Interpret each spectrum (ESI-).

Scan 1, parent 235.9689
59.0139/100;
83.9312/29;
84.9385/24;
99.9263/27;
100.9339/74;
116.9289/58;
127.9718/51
Likely inorganic or metal-containing ion. (p = 0.80). It comes off at 11.6 min. Energy setting: 77.

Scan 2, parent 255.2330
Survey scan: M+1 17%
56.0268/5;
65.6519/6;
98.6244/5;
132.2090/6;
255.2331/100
Composition C16H31O2-; not identified further. This scan alone may not settle the call. It comes off at 11.6 min. Energy setting: 77.

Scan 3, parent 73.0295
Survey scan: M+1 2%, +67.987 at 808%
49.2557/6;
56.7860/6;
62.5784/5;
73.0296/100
Ion formula probably C3H5O2-. This scan alone may not settle the call. It comes off at 11.6 min. Energy setting: 77.

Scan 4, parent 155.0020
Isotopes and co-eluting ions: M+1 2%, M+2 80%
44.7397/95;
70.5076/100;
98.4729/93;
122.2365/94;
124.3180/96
Ion formula probably C3H7O5S-. This scan alone may not settle the call. Much of the strong signal is not assigned to this ion. It comes off at 11.7 min. Energy setting: 77.

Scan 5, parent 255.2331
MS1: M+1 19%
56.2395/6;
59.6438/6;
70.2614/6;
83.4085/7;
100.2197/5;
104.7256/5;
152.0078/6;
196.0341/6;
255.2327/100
Composition C16H31O2-; not identified further. This scan alone may not settle the call. It comes off at 11.7 min. Energy setting: 77.

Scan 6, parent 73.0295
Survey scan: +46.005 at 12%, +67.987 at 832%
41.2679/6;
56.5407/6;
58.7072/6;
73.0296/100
Ion formula probably C3H5O2-. This scan alone may not settle the call. It comes off at 11.7 min. Energy setting: 77.

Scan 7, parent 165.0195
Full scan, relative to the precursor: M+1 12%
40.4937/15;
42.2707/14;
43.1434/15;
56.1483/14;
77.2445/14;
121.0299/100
Ion C8H5O4-, likely [M-H]- of C8H6O4; structure open. This scan alone may not settle the call. (p = 0.87). It comes off at 11.7 min. Energy setting: 77.
Peaks: 121.0299 C7H5O2- loss of CO2

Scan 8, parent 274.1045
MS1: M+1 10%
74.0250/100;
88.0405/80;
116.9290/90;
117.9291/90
Tentatively Norophthalmic acid, CC(NC(=O)CCC(N)C(=O)O)C(=O)NCC(=O)O or a related isomer (C10H17N3O6, [M-H]-). Likely class: Carboxylic acids and derivatives. (p = 0.67). It comes off at 11.7 min. Energy setting: 77.
Chance of each structure for C10H17N3O6 [M-H]-: 47% Norophthalmic acid, CC(NC(=O)CCC(N)C(=O)O)C(=O)NCC(=O)O | 3% CC(NC(=O)C(N)CCC(=O)NCC(=O)O)C(=O)O (in silico) | 50% something else
Peaks: 88.0405 C3H6NO2- loss of C7H10N2O4 | 74.0250 C2H4NO2-

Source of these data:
Organism: Escherichia coli
Mass spectrometer: Thermo Orbitrap Exploris 240
This injection: time: 4 h; treatment: untreated growth control; material: bacterial cell pellet; strain: clinical isolate
Project: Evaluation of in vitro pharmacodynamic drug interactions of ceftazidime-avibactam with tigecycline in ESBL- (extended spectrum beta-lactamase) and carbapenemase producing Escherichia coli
